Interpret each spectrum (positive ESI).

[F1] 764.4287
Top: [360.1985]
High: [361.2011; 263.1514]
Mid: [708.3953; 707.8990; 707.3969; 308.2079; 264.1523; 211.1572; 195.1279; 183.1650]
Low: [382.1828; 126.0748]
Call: Tentative composition C38H59N7NaO8+. Another ion of the same compound would help confirm this. tR 260 s.

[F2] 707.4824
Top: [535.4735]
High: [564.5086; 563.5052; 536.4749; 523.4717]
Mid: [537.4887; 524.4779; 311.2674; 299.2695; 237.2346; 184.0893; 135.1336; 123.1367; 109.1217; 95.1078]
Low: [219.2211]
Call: Ion C37H72O10P+, likely [M+H]+ of C37H71O10P; structure open. tR 565 s.

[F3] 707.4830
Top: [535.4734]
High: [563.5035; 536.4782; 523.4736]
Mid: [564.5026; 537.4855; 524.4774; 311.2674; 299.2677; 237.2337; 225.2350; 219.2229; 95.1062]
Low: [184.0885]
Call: Ion C37H72O10P+, likely [M+H]+ of C37H71O10P; structure open. tR 600 s.

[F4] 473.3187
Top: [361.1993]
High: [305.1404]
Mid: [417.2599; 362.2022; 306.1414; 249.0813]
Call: Ion formula C29H46O3P+; adduct and structure open. This scan alone may not settle the call. Much of the strong signal is not assigned to this ion. tR 627 s.

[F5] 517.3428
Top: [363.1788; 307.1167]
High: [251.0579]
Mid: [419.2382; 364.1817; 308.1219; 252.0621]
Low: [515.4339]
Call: Ion formula C31H50O4P+; adduct and structure open. This scan alone may not settle the call. Much of the strong signal is not assigned to this ion. tR 660 s.

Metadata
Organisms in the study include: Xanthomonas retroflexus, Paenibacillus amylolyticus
MS platform: microTOF LC
Study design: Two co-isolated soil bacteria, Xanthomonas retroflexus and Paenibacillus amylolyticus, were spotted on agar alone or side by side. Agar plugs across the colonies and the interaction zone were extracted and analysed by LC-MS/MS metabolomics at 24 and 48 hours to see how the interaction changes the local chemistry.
Medium: 50% tryptic soy agar
Extract: pooled methanol, butanol and ethyl acetate
Time: 24 h
Project: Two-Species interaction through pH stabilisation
